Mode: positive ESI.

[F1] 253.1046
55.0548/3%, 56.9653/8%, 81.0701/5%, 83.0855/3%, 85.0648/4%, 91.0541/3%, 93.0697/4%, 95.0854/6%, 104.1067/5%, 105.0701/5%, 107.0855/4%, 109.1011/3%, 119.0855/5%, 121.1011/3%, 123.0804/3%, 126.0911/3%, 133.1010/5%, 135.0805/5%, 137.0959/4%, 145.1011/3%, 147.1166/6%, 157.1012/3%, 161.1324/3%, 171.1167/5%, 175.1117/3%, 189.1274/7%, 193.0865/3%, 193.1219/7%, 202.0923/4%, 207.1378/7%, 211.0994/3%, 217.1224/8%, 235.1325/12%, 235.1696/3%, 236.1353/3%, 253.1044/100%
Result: By mass alone: 109.1011 C8H13+, 107.0855 C8H11+, 104.1067 C5H14NO+, 95.0854 C7H11+, 93.0697 C7H9+, 91.0541 C7H7+, 83.0855 C6H11+, 81.0701 C6H9+, 55.0548 C4H7+. Possible markers: 104.1067 (choline), 91.0541 (benzyl or tropylium). Retention time: 2.6 min.

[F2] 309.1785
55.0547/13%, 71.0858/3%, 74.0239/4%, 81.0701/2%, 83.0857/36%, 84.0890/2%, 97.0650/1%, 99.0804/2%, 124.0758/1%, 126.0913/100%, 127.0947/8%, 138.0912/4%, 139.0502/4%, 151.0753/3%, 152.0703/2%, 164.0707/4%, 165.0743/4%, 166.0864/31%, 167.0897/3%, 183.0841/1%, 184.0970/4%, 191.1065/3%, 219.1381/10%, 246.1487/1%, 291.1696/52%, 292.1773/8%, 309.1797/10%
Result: Ion formula probably C14H26N2NaO4+. This spectrum alone may not be enough to confirm it. Estimated probability 0.61. Retention time: 2.6 min.
Peak assignments: 55.0547 = C4H7+; 74.0239 = C2H4NO2+; 83.0857 = C6H11+; 126.0913 = C7H12NO+; 139.0502 = C6H7N2O2+; 166.0864 = C9H12NO2+; 219.1381 = C14H19O2+; 291.1696 = C14H24N2NaO3+; 309.1797 = precursor

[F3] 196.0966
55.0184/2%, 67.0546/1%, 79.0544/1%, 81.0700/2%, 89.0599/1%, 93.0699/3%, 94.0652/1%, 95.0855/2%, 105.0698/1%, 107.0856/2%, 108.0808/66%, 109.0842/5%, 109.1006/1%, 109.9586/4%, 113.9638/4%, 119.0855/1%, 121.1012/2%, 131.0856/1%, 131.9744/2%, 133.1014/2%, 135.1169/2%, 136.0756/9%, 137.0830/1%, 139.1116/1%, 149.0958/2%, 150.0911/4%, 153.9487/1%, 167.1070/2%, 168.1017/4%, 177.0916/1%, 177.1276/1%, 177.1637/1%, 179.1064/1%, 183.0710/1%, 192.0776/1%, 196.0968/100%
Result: Ion formula probably C10H14NO3+. Estimated probability 0.78. Retention time: 2.6 min.
Peak assignments: 93.0699 = C7H9+; 108.0808 = C7H10N+; 136.0756 = C8H10NO+; 150.0911 = C9H12NO+; 168.1017 = C9H14NO2+; 196.0968 = precursor
Structure candidates for C10H13NO3 [M+H]+, most likely first: 3-(5-formyl-2,4-dimethyl-1H-pyrrol-3-yl)propanoic acid, Cc1[nH]c(C=O)c(C)c1CCC(=O)O 13%; none of these 87%

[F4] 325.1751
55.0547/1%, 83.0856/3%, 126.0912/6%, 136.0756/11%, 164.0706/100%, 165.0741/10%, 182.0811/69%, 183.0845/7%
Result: Ion formula probably C19H26NaO3+. This ion alone may not settle the call. Some main peaks are unassigned, so the spectrum may be mixed. Retention time: 2.6 min.

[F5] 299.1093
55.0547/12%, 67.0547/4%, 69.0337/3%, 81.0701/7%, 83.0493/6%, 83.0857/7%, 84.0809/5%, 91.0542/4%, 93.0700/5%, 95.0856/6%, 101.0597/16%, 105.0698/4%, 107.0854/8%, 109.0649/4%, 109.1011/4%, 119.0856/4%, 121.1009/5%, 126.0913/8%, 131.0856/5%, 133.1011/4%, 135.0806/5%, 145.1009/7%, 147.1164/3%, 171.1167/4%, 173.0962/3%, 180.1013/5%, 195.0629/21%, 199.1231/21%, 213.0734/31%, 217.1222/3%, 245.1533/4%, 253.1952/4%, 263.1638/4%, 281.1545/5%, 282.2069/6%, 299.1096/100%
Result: By mass alone: 171.1167 C13H15+, 147.1164 C11H15+, 145.1009 C11H13+, 135.0806 C9H11O+, 131.0856 C10H11+, 119.0856 C9H11+, 109.1011 C8H13+, 107.0854 C8H11+, 105.0698 C8H9+, 95.0856 C7H11+, 93.0700 C7H9+, 91.0542 C7H7+, 84.0809 C5H10N+, 83.0857 C6H11+, 83.0493 C5H7O+, 81.0701 C6H9+, 69.0337 C4H5O+, 67.0547 C5H7+, 55.0547 C4H7+. Retention time: 2.6 min.

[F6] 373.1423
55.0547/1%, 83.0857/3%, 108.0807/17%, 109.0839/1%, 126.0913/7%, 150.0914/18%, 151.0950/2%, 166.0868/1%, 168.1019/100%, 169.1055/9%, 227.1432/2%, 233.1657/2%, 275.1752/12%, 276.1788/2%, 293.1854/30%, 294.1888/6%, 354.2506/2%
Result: Neutral losses: SO3 to 293.1854. By mass alone: 108.0807 C7H10N+. Ranked ion formulas (unconfirmed): C16H25N2O6S+, score 0.34. Retention time: 2.6 min.

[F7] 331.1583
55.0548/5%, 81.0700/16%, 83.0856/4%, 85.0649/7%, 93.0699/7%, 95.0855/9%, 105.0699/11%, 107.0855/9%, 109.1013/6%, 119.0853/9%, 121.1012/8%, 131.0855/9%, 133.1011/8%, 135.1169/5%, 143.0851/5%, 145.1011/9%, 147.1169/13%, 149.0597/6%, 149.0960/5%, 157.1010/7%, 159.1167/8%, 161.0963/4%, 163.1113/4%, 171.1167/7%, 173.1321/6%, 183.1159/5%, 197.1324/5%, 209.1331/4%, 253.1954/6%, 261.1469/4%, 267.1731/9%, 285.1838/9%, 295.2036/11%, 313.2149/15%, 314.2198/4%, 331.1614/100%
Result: By mass alone: 173.1321 C13H17+, 171.1167 C13H15+, 159.1167 C12H15+, 157.1010 C12H13+, 147.1169 C11H15+, 145.1011 C11H13+, 143.0851 C11H11+, 135.1169 C10H15+, 131.0855 C10H11+, 119.0853 C9H11+, 109.1013 C8H13+, 107.0855 C8H11+, 105.0699 C8H9+, 95.0855 C7H11+, 93.0699 C7H9+, 85.0649 C5H9O+, 83.0856 C6H11+, 81.0700 C6H9+, 55.0548 C4H7+. Retention time: 2.6 min.

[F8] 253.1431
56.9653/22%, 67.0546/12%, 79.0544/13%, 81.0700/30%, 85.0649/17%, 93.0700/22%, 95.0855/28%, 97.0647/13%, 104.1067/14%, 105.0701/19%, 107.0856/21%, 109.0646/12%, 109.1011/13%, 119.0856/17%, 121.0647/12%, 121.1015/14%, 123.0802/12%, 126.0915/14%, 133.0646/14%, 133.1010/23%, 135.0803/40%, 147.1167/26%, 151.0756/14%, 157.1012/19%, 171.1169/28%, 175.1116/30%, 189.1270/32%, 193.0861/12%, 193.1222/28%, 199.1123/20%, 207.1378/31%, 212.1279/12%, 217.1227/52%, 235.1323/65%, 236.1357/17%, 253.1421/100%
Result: Ion C14H21O4+, likely [M+H]+ of C14H20O4; structure open. Estimated probability 0.88. Retention time: 2.6 min.
Peak assignments: 67.0546 = C5H7+; 79.0544 = C6H7+; 81.0700 = C6H9+; 85.0649 = C5H9O+; 93.0700 = C7H9+; 95.0855 = C7H11+; 97.0647 = C6H9O+; 105.0701 = C8H9+; 107.0856 = C8H11+; 109.0646 = C7H9O+; 109.1011 = C8H13+; 119.0856 = C9H11+; 121.0647 = C8H9O+; 123.0802 = C8H11O+; 133.0646 = C9H9O+; 135.0803 = C9H11O+; 147.1167 = C11H15+; 151.0756 = C9H11O2+; 157.1012 = C12H13+; 171.1169 = C13H15+; 175.1116 = C12H15O+; 189.1270 = C13H17O+; 193.0861 = C11H13O3+; 193.1222 = C12H17O2+; 199.1123 = C14H15O+; 207.1378 = C13H19O2+; 217.1227 = C14H17O2+; 235.1323 = C14H19O3+; 253.1421 = precursor

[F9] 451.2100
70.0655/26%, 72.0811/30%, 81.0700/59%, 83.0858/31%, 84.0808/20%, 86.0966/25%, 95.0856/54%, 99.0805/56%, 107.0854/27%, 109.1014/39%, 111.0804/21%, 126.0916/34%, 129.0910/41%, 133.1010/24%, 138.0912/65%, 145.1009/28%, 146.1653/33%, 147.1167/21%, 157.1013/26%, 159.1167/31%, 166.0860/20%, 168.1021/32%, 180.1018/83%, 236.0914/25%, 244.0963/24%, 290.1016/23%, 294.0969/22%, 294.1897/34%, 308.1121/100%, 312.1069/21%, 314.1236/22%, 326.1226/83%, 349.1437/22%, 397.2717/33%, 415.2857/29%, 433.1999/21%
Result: Ion formula probably C22H31N2O8+. This ion alone may not settle the call. Estimated probability 0.52. Retention time: 2.7 min.
Peak assignments: 70.0655 = C4H8N+; 72.0811 = C4H10N+; 81.0700 = C6H9+; 83.0858 = C6H11+; 84.0808 = C5H10N+; 86.0966 = C5H12N+; 95.0856 = C7H11+; 99.0805 = C6H11O+; 107.0854 = C8H11+; 109.1014 = C8H13+; 111.0804 = C7H11O+; 126.0916 = C7H12NO+; 129.0910 = C7H13O2+; 138.0912 = C8H12NO+; 145.1009 = C11H13+; 147.1167 = C11H15+; 157.1013 = C12H13+; 159.1167 = C12H15+; 166.0860 = C9H12NO2+; 168.1021 = C9H14NO2+; 180.1018 = C10H14NO2+; 236.0914 = C12H14NO4+; 244.0963 = C14H14NO3+; 290.1016 = C15H16NO5+; 294.0969 = C14H16NO6+; 308.1121 = C15H18NO6+; 312.1069 = C14H18NO7+; 314.1236 = C14H20NO7+; 326.1226 = C15H20NO7+

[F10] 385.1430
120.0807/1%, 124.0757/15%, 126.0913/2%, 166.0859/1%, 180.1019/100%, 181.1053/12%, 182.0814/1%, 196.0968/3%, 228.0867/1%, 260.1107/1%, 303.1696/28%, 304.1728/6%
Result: Ranked ion formulas (unconfirmed): C17H25N2O6S+, score 0.45. Retention time: 2.7 min.

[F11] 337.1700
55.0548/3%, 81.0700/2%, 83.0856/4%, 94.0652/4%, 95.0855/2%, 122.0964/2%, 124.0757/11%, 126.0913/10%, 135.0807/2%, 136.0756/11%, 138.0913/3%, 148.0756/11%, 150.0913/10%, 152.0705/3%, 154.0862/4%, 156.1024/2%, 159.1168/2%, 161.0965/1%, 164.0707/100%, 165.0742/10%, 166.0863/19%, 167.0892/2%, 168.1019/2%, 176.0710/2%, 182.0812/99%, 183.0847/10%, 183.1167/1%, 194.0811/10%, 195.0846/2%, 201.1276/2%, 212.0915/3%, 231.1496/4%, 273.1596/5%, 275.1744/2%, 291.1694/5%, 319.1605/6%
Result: Ranked ion formulas (unconfirmed): C12H25N4O7+, score 0.11. Retention time: 2.7 min.

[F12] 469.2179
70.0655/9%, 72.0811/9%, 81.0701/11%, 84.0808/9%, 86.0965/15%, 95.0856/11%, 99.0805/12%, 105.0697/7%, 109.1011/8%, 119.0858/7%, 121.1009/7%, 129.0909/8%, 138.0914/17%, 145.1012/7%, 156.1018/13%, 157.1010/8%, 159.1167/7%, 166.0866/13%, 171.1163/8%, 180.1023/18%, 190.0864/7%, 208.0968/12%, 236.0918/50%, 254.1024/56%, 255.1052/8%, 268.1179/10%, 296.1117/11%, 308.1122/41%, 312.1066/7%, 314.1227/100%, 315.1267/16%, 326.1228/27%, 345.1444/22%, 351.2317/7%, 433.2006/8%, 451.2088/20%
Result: Ion C22H33N2O9+, likely [M+H]+ of C22H32N2O9; structure open. Estimated probability 0.75. Retention time: 2.7 min.
Peak assignments: 70.0655 = C4H8N+; 72.0811 = C4H10N+; 81.0701 = C6H9+; 84.0808 = C5H10N+; 86.0965 = C5H12N+; 95.0856 = C7H11+; 99.0805 = C6H11O+; 105.0697 = C8H9+; 109.1011 = C8H13+; 119.0858 = C9H11+; 129.0909 = C7H13O2+; 138.0914 = C8H12NO+; 145.1012 = C11H13+; 156.1018 = C8H14NO2+; 157.1010 = C12H13+; 159.1167 = C12H15+; 166.0866 = C9H12NO2+; 171.1163 = C13H15+; 180.1023 = C10H14NO2+; 190.0864 = C11H12NO2+; 208.0968 = C11H14NO3+; 236.0918 = C12H14NO4+; 254.1024 = C12H16NO5+; 268.1179 = C13H18NO5+; 296.1117 = C14H18NO6+; 308.1122 = C15H18NO6+; 312.1066 = C14H18NO7+; 314.1227 = C14H20NO7+; 326.1228 = C15H20NO7+; 451.2088 = C22H31N2O8+

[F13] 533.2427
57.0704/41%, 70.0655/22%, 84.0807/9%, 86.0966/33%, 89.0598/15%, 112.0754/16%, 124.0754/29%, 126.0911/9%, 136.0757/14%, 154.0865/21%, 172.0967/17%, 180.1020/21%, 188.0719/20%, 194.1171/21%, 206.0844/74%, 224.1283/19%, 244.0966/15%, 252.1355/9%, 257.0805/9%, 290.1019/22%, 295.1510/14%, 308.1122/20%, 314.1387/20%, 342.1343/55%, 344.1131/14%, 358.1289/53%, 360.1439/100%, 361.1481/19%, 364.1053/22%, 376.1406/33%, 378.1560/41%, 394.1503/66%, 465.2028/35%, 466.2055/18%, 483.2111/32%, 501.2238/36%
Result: By mass alone: 154.0865 C8H12NO2+, 89.0598 C4H9O2+, 86.0966 C5H12N+, 84.0807 C5H10N+, 70.0655 C4H8N+, 57.0704 C4H9+. Possible markers: 86.0966 (leucine or isoleucine immonium), 70.0655 (proline immonium). Retention time: 2.7 min.

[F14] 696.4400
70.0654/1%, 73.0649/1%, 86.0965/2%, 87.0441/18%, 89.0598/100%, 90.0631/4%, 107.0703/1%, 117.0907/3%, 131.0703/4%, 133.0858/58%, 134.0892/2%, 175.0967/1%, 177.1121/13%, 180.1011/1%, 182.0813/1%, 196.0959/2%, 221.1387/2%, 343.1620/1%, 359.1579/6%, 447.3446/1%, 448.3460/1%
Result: Likely HO-PEG15-OH, OCCOCCOCCOCCOCCOCCOCCOCCOCCOCCOCCOCCOCCOCCOCCO (C30H62O16, [M+NH4]+). Likely class: Organooxygen compounds. Estimated probability 0.89. Retention time: 2.7 min.
Peak assignments: 87.0441 = C4H7O2+; 89.0598 = C4H9O2+; 177.1121 = C8H17O4+
Structure candidates for C30H62O16 [M+NH4]+, most likely first: HO-PEG15-OH, OCCOCCOCCOCCOCCOCCOCCOCCOCCOCCOCCOCCOCCOCCOCCO 89%; none of these 11%

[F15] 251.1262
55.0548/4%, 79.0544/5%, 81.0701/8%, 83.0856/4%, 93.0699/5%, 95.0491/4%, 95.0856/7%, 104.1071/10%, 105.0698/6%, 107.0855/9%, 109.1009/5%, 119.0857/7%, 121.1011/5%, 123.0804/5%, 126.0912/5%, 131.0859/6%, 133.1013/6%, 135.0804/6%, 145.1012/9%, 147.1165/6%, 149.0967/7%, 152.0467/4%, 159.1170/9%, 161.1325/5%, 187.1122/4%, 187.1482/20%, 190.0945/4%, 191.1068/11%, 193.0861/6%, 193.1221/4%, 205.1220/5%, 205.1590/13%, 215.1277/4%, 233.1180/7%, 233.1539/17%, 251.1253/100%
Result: Neutral losses: CH2O2 to 205.1220. By mass alone: 161.1325 C12H17+, 159.1170 C12H15+, 147.1165 C11H15+, 145.1012 C11H13+, 131.0859 C10H11+, 119.0857 C9H11+, 109.1009 C8H13+, 107.0855 C8H11+, 105.0698 C8H9+, 104.1071 C5H14NO+, 95.0856 C7H11+, 93.0699 C7H9+, 83.0856 C6H11+, 81.0701 C6H9+, 79.0544 C6H7+, 55.0548 C4H7+. Possible markers: 104.1071 (choline). Retention time: 2.7 min.

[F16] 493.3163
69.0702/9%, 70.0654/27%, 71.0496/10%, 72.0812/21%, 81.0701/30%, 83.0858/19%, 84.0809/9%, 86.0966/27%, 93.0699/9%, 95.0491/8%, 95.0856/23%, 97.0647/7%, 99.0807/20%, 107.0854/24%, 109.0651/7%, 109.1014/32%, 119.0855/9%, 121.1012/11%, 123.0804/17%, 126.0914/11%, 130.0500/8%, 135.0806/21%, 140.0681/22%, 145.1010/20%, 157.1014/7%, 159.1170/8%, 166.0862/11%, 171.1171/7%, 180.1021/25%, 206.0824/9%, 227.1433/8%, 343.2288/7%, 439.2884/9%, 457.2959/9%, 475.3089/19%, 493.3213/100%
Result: Neutral losses: 2 H2O to 457.2959. By mass alone: 171.1171 C13H15+, 159.1170 C12H15+, 157.1014 C12H13+, 145.1010 C11H13+, 135.0806 C9H11O+, 130.0500 C5H8NO3+, 119.0855 C9H11+, 109.1014 C8H13+, 109.0651 C7H9O+, 107.0854 C8H11+, 99.0807 C6H11O+, 95.0856 C7H11+, 93.0699 C7H9+, 86.0966 C5H12N+, 84.0809 C5H10N+, 83.0858 C6H11+, 81.0701 C6H9+, 72.0812 C4H10N+, 71.0496 C4H7O+, 70.0654 C4H8N+, 69.0702 C5H9+. Possible markers: 86.0966 (leucine or isoleucine immonium), 84.0809 (lysine or pipecolate immonium), 70.0654 (proline immonium). Ranked ion formulas (unconfirmed): C29H41N4O3+, score 0.26. Retention time: 2.7 min.

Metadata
Organism: Rattus norvegicus
Mass spectrometer: Q Exactive
Run details: material: feces
Dataset: ONR RatStudy
Accession: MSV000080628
